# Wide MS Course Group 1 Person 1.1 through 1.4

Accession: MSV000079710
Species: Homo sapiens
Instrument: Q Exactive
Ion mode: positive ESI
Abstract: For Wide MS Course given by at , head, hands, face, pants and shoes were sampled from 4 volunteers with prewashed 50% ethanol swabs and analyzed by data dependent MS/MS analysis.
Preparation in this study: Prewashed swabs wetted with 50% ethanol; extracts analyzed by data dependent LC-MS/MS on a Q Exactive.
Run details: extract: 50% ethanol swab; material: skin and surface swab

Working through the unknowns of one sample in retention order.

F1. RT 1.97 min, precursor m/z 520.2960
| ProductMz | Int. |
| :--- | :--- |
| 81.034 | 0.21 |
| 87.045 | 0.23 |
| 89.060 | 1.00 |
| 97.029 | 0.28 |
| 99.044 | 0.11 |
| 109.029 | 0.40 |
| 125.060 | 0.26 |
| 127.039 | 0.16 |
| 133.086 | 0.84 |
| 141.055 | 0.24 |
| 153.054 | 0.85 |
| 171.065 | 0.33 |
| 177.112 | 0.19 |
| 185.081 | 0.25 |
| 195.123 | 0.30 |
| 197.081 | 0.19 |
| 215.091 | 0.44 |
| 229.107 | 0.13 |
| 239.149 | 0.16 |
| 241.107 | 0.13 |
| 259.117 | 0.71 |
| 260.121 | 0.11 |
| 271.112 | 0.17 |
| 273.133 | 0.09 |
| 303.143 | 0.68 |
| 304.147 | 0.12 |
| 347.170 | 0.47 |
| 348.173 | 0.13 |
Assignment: Likely formula C21H42O13 ([M+NH4]+, ion C21H46NO13+). Class: Organooxygen compounds. Confidence 0.81.
Assigned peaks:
- 81.034 C5H5O+
- 87.045 C4H7O2+
- 89.060 C4H9O2+
- 97.029 C5H5O2+
- 99.044 C5H7O2+
- 109.029 C6H5O2+
- 125.060 C7H9O2+
- 127.039 C6H7O3+
- 133.086 C6H13O3+
- 141.055 C7H9O3+
- 153.054 C8H9O3+
- 171.065 C8H11O4+
- 177.112 C8H17O4+
- 185.081 C9H13O4+
- 195.123 C8H19O5+
- 197.081 C10H13O4+
- 215.091 C10H15O5+
- 229.107 C11H17O5+
- 239.149 C10H23O6+
- 241.107 C12H17O5+
- 259.117 C12H19O6+
- 271.112 C20H15O+
- 273.133 C13H21O6+

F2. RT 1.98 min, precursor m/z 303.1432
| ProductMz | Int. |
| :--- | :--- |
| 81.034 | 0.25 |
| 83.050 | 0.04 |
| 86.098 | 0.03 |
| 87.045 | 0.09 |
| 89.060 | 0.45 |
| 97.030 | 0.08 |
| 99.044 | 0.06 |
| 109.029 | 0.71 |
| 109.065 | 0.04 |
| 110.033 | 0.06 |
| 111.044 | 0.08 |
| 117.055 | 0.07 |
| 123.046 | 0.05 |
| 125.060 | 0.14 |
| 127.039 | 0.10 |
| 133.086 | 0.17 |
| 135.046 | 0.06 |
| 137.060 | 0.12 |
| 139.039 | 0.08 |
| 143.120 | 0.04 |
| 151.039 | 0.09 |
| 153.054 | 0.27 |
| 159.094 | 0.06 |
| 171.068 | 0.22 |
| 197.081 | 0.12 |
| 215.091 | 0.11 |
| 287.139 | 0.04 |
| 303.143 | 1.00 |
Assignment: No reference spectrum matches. Tentative formulas, best first: C14H23O7+ 0.75. If right, neutral C14H22O7, [M+H]+. Under C14H23O7+: assigned ions: 215.091 C10H15O5+, 197.081 C10H13O4+, 153.054 C8H9O3+, 151.039 C8H7O3+, 139.039 C7H7O3+, 137.060 C8H9O2+, 133.086 C6H13O3+, 127.039 C6H7O3+, 125.060 C7H9O2+, 117.055 C5H9O3+, 111.044 C6H7O2+, 109.065 C7H9O+, 109.029 C6H5O2+, 99.044 C5H7O2+, 89.060 C4H9O2+, 87.045 C4H7O2+, 81.034 C5H5O+.

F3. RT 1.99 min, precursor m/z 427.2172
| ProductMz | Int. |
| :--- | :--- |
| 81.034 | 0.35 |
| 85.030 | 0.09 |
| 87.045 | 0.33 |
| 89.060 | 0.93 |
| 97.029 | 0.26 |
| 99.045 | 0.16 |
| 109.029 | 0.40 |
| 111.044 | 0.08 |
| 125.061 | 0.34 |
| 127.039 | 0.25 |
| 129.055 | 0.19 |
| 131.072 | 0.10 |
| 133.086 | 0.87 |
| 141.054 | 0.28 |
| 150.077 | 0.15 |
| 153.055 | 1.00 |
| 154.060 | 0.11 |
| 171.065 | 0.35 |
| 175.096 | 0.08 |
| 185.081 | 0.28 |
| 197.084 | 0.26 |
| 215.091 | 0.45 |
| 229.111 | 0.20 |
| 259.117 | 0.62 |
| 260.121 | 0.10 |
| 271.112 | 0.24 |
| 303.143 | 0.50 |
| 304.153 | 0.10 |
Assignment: Likely formula C18H34O11 ([M+H]+, ion C18H35O11+). Confidence 0.81.
Assigned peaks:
- 81.034 C5H5O+
- 87.045 C4H7O2+
- 89.060 C4H9O2+
- 97.029 C5H5O2+
- 99.045 C5H7O2+
- 109.029 C6H5O2+
- 111.044 C6H7O2+
- 127.039 C6H7O3+
- 129.055 C6H9O3+
- 133.086 C6H13O3+
- 141.054 C7H9O3+
- 153.055 C8H9O3+
- 171.065 C8H11O4+
- 175.096 C8H15O4+
- 185.081 C9H13O4+
- 215.091 C10H15O5+

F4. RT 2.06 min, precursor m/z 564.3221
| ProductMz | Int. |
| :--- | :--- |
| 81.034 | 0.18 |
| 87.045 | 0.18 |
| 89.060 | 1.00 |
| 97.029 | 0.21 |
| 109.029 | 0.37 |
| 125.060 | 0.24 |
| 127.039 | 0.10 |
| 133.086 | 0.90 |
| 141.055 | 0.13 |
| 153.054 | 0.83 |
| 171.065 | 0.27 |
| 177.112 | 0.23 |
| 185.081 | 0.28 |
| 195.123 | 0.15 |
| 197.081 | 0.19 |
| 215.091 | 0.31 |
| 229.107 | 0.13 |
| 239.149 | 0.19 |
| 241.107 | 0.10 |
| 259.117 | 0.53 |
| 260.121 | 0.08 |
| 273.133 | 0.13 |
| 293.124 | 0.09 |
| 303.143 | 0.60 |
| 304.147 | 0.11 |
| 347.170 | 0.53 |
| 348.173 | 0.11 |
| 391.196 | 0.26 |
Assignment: Likely formula C23H46O14 ([M+NH4]+, ion C23H50NO14+). Confidence 0.77.
Assigned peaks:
- 81.034 C5H5O+
- 87.045 C4H7O2+
- 89.060 C4H9O2+
- 97.029 C5H5O2+
- 109.029 C6H5O2+
- 125.060 C7H9O2+
- 127.039 C6H7O3+
- 133.086 C6H13O3+
- 141.055 C7H9O3+
- 153.054 C8H9O3+
- 171.065 C8H11O4+
- 177.112 C8H17O4+
- 185.081 C9H13O4+
- 195.123 C8H19O5+
- 197.081 C10H13O4+
- 215.091 C10H15O5+
- 229.107 C11H17O5+
- 239.149 C10H23O6+
- 241.107 C12H17O5+
- 259.117 C12H19O6+
- 273.133 C13H21O6+
- 293.124 C12H21O8+
- 303.143 C14H23O7+

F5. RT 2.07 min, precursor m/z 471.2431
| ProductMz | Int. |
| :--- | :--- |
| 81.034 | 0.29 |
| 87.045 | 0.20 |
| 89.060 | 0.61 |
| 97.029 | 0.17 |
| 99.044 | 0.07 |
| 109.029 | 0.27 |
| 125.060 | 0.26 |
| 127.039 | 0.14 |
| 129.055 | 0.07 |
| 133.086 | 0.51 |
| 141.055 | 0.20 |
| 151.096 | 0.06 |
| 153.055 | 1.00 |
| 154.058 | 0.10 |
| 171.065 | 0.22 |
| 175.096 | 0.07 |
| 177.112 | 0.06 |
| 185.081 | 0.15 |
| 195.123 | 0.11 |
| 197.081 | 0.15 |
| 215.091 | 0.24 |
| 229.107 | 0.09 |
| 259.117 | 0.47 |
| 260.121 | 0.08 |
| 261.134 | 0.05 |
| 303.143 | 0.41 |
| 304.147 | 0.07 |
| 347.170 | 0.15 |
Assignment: Likely formula C20H38O12 ([M+H]+, ion C20H39O12+). Confidence 0.77.
Assigned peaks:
- 81.034 C5H5O+
- 87.045 C4H7O2+
- 89.060 C4H9O2+
- 97.029 C5H5O2+
- 99.044 C5H7O2+
- 109.029 C6H5O2+
- 125.060 C7H9O2+
- 127.039 C6H7O3+
- 129.055 C6H9O3+
- 133.086 C6H13O3+
- 141.055 C7H9O3+
- 151.096 C6H15O4+
- 153.055 C8H9O3+
- 171.065 C8H11O4+
- 175.096 C8H15O4+
- 177.112 C8H17O4+
- 185.081 C9H13O4+
- 195.123 C8H19O5+
- 197.081 C10H13O4+
- 215.091 C10H15O5+
- 229.107 C11H17O5+
- 259.117 C12H19O6+
- 261.134 C12H21O6+

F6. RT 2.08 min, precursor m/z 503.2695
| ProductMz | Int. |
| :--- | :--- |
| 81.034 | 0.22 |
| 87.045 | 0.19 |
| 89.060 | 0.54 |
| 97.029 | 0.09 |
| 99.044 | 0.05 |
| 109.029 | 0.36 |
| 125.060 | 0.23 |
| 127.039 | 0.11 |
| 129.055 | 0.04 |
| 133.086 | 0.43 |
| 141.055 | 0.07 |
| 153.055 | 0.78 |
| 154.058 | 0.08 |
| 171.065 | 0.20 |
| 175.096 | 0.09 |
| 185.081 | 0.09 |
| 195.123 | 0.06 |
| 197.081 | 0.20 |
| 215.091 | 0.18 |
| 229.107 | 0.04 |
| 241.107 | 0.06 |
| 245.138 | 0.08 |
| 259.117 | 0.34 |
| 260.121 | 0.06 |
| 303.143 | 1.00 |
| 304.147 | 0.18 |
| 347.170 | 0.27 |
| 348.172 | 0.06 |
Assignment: Best ion formula, uncertain: C21H43O13+. Another ion of the same compound would help confirm this. Confidence 0.79.
Assigned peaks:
- 81.034 C5H5O+
- 87.045 C4H7O2+
- 89.060 C4H9O2+
- 97.029 C5H5O2+
- 99.044 C5H7O2+
- 109.029 C6H5O2+
- 125.060 C7H9O2+
- 127.039 C6H7O3+
- 129.055 C6H9O3+
- 133.086 C6H13O3+
- 141.055 C7H9O3+
- 153.055 C8H9O3+
- 171.065 C8H11O4+
- 175.096 C8H15O4+
- 185.081 C9H13O4+
- 195.123 C8H19O5+
- 197.081 C10H13O4+
- 215.091 C10H15O5+
- 229.107 C11H17O5+
- 241.107 C12H17O5+
- 245.138 C12H21O5+
- 259.117 C12H19O6+

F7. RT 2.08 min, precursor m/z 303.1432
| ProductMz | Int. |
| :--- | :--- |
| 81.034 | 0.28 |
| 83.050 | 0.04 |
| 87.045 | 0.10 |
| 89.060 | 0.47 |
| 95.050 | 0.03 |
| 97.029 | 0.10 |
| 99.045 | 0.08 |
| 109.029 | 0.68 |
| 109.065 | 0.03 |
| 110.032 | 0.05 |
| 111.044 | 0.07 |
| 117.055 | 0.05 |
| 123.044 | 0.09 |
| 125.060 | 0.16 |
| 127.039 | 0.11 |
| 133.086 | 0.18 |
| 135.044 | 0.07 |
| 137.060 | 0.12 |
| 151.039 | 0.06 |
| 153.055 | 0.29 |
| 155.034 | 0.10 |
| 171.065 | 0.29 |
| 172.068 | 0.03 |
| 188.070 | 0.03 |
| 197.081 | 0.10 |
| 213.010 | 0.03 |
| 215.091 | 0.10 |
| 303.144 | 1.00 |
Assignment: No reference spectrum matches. Tentative formulas, best first: C14H23O7+ 0.86. If right, neutral C14H22O7, [M+H]+. Under C14H23O7+: main product ions: 215.091 C10H15O5+, 197.081 C10H13O4+, 171.065 C8H11O4+, 155.034 C7H7O4+, 153.055 C8H9O3+, 151.039 C8H7O3+, 137.060 C8H9O2+, 135.044 C8H7O2+, 133.086 C6H13O3+, 127.039 C6H7O3+, 125.060 C7H9O2+, 123.044 C7H7O2+, 117.055 C5H9O3+, 111.044 C6H7O2+, 109.065 C7H9O+, 109.029 C6H5O2+, 99.045 C5H7O2+, 97.029 C5H5O2+, 95.050 C6H7O+, 89.060 C4H9O2+, 87.045 C4H7O2+, 83.050 C5H7O+, 81.034 C5H5O+.

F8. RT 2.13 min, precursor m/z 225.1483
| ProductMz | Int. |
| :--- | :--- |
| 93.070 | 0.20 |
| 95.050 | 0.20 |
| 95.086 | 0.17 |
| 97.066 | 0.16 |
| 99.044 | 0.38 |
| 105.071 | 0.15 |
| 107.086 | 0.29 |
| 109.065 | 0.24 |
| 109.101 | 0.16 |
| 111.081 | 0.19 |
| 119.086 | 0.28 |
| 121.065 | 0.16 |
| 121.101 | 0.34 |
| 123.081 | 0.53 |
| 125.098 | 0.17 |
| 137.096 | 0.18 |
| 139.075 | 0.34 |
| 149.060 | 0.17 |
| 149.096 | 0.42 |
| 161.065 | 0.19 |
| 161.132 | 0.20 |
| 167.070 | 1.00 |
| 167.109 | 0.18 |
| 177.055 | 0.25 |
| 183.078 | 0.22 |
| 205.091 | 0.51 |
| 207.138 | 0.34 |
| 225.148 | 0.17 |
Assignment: Likely formula C13H20O3 ([M+H]+, ion C13H21O3+). Confidence 0.74.
Assigned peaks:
- 93.070 C7H9+
- 95.050 C6H7O+
- 95.086 C7H11+
- 99.044 C5H7O2+
- 107.086 C8H11+
- 109.065 C7H9O+
- 109.101 C8H13+
- 111.081 C7H11O+
- 119.086 C9H11+
- 121.065 C8H9O+
- 121.101 C9H13+
- 123.081 C8H11O+
- 137.096 C9H13O+ (C4H8O2 lost)
- 139.075 C8H11O2+ (C5H10O lost)
- 149.096 C10H13O+ (C3H8O2 lost)
- 161.132 C12H17+ (CH2O2 + H2O lost)
- 167.070 C9H11O3+ (C4H10 lost)
- 207.138 C13H19O2+ (H2O lost)
- 225.148 precursor

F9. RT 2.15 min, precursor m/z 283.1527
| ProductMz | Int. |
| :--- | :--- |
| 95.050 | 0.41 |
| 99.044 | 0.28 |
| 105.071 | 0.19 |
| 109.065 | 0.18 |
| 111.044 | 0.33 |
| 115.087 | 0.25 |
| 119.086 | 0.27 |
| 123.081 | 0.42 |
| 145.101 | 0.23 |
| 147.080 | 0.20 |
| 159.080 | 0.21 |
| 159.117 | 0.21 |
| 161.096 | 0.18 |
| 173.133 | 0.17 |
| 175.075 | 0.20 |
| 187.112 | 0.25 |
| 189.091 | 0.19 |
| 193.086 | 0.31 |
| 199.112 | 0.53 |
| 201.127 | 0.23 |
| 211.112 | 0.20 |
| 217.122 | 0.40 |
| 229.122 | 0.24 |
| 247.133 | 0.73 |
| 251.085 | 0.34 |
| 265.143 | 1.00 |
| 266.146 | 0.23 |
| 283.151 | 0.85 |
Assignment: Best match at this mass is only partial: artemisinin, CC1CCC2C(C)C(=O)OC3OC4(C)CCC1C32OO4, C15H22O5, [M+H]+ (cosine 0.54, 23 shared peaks). Tentative formulas, best first: C15H23O5+ 0.75. Under C15H23O5+: main product ions: 265.143 C15H21O4+, 247.133 C15H19O3+, 229.122 C15H17O2+, 217.122 C14H17O2+, 211.112 C15H15O+, 201.127 C14H17O+, 199.112 C14H15O+, 193.086 C11H13O3+, 189.091 C12H13O2+, 187.112 C13H15O+, 173.133 C13H17+, 161.096 C11H13O+, 159.117 C12H15+, 147.080 C10H11O+, 145.101 C11H13+, 123.081 C8H11O+, 119.086 C9H11+, 111.044 C6H7O2+, 109.065 C7H9O+, 99.044 C5H7O2+, 95.050 C6H7O+. Neutral losses: H2O to 265.143, 2 H2O to 247.133, 3 H2O to 229.122.

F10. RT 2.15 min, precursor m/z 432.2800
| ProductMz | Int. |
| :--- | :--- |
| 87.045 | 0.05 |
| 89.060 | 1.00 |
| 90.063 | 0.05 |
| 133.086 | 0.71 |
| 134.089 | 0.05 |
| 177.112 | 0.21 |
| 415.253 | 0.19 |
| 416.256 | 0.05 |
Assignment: [M+NH4]+ of C18H38O10, probably Nonaethylene glycol, OCCOCCOCCOCCOCCOCCOCCOCCOCCO. Class: Organooxygen compounds. Confidence 0.88.
Candidates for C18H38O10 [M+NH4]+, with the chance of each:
- 0.88 Nonaethylene glycol, OCCOCCOCCOCCOCCOCCOCCOCCOCCO
- 0.12 none of these
Assigned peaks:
- 87.045 C4H7O2+
- 89.060 C4H9O2+ (*CCOCCO)
- 133.086 C6H13O3+ (*CCOCCOCCO)
- 177.112 C8H17O4+ (*CCOCCOCCOCCO)
- 415.253 C18H39O10+ (NH3 lost)

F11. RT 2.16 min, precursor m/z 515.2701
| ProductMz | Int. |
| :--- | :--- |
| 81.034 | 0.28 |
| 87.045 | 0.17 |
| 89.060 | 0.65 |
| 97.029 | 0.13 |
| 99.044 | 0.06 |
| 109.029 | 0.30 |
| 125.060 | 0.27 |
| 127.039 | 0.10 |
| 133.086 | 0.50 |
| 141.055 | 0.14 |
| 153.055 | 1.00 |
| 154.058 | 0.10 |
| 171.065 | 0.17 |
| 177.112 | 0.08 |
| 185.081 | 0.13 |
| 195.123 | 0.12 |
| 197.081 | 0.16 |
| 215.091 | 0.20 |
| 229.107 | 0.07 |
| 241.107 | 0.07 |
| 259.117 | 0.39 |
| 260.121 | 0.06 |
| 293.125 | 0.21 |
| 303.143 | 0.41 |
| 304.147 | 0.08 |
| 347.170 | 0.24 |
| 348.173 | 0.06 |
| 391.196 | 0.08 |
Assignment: Best ion formula, uncertain: C22H43O13+. Confidence 0.56.
Assigned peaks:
- 81.034 C5H5O+
- 87.045 C4H7O2+
- 89.060 C4H9O2+
- 97.029 C5H5O2+
- 99.044 C5H7O2+
- 109.029 C6H5O2+
- 125.060 C7H9O2+
- 127.039 C6H7O3+
- 133.086 C6H13O3+
- 141.055 C7H9O3+
- 153.055 C8H9O3+
- 171.065 C8H11O4+
- 177.112 C8H17O4+
- 185.081 C9H13O4+
- 195.123 C8H19O5+
- 197.081 C10H13O4+
- 215.091 C10H15O5+
- 229.107 C11H17O5+
- 241.107 C12H17O5+
- 259.117 C12H19O6+
- 293.125 C12H21O8+

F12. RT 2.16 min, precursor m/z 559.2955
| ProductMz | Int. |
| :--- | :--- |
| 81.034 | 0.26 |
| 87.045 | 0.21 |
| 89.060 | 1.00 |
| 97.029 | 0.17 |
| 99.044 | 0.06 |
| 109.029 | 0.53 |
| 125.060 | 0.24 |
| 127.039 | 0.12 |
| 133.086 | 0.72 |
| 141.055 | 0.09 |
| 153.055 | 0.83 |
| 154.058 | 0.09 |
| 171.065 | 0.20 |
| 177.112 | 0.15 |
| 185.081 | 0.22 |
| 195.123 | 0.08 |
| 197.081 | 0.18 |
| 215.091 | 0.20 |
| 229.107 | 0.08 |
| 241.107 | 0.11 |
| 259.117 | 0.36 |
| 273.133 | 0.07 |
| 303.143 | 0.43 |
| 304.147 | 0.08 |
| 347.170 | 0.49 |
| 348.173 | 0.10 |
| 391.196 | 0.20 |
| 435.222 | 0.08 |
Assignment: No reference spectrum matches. No formula scored well. Small ions: 141.055 C7H9O3+, 133.086 C6H13O3+, 127.039 C6H7O3+, 125.060 C7H9O2+, 109.029 C6H5O2+, 99.044 C5H7O2+, 97.029 C5H5O2+, 89.060 C4H9O2+, 87.045 C4H7O2+, 81.034 C5H5O+. Possible markers: 133.086 (polyethylene glycol unit), 89.060 (polyethylene glycol unit).

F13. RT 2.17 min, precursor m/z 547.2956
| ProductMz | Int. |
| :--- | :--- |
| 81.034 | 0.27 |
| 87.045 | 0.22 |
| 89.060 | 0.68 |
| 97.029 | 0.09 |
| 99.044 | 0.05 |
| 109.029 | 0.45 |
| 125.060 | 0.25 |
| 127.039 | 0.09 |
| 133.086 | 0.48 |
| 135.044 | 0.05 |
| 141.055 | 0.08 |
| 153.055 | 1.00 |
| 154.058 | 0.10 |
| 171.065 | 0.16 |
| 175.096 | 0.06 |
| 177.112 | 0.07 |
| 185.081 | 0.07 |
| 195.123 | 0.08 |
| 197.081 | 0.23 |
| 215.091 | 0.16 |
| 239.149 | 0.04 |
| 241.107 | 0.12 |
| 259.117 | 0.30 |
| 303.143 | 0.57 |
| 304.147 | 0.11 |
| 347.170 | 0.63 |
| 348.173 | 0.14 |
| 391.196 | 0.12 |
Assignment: Best ion formula, uncertain: C23H47O14+. Another ion of the same compound would help confirm this. Confidence 0.75.
Assigned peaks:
- 81.034 C5H5O+
- 87.045 C4H7O2+
- 89.060 C4H9O2+
- 97.029 C5H5O2+
- 99.044 C5H7O2+
- 109.029 C6H5O2+
- 125.060 C7H9O2+
- 127.039 C6H7O3+
- 133.086 C6H13O3+
- 135.044 C8H7O2+
- 141.055 C7H9O3+
- 153.055 C8H9O3+
- 171.065 C8H11O4+
- 175.096 C8H15O4+
- 177.112 C8H17O4+
- 185.081 C9H13O4+
- 195.123 C8H19O5+
- 197.081 C10H13O4+
- 215.091 C10H15O5+
- 239.149 C10H23O6+
- 241.107 C12H17O5+
- 259.117 C12H19O6+

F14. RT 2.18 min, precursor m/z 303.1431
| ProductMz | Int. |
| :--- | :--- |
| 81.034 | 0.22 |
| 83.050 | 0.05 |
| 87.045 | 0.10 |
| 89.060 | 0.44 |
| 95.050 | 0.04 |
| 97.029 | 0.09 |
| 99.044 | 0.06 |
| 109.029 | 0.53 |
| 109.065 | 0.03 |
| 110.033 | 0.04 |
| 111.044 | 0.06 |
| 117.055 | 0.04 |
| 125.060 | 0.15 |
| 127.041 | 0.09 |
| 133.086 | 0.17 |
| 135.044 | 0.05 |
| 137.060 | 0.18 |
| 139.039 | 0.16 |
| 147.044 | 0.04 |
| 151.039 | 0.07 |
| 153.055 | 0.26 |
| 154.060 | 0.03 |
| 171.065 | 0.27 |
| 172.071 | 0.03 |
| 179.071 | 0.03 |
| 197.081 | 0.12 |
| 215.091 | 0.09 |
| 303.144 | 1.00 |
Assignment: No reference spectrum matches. Tentative formulas, best first: C14H23O7+ 0.83. If right, neutral C14H22O7, [M+H]+. Under C14H23O7+: assigned ions: 215.091 C10H15O5+, 197.081 C10H13O4+, 171.065 C8H11O4+, 153.055 C8H9O3+, 151.039 C8H7O3+, 147.044 C9H7O2+, 139.039 C7H7O3+, 137.060 C8H9O2+, 135.044 C8H7O2+, 133.086 C6H13O3+, 125.060 C7H9O2+, 117.055 C5H9O3+, 111.044 C6H7O2+, 109.065 C7H9O+, 109.029 C6H5O2+, 99.044 C5H7O2+, 97.029 C5H5O2+, 95.050 C6H7O+, 89.060 C4H9O2+, 87.045 C4H7O2+, 83.050 C5H7O+, 81.034 C5H5O+.

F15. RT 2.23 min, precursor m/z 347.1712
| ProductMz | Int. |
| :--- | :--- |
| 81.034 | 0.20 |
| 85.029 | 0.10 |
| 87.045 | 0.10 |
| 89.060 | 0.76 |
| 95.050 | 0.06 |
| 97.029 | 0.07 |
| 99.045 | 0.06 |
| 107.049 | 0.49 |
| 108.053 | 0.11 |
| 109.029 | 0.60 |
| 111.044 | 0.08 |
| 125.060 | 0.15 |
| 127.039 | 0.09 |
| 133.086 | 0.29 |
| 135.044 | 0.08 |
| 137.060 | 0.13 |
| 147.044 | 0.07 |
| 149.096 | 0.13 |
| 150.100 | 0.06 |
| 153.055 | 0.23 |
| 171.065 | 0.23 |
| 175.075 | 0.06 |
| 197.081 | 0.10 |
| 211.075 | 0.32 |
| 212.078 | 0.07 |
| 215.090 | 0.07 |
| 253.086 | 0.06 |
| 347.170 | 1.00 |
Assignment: Best ion formula, uncertain: C16H27O8+. This spectrum alone may not be enough to confirm it. Confidence 0.70.
Assigned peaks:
- 81.034 C5H5O+
- 85.029 C4H5O2+
- 87.045 C4H7O2+
- 89.060 C4H9O2+
- 95.050 C6H7O+
- 97.029 C5H5O2+
- 99.045 C5H7O2+
- 107.049 C7H7O+
- 109.029 C6H5O2+
- 111.044 C6H7O2+
- 125.060 C7H9O2+
- 127.039 C6H7O3+
- 133.086 C6H13O3+
- 135.044 C8H7O2+
- 137.060 C8H9O2+
- 147.044 C9H7O2+
- 149.096 C10H13O+
- 153.055 C8H9O3+
- 171.065 C8H11O4+
- 175.075 C11H11O2+
- 197.081 C10H13O4+
- 347.170 precursor
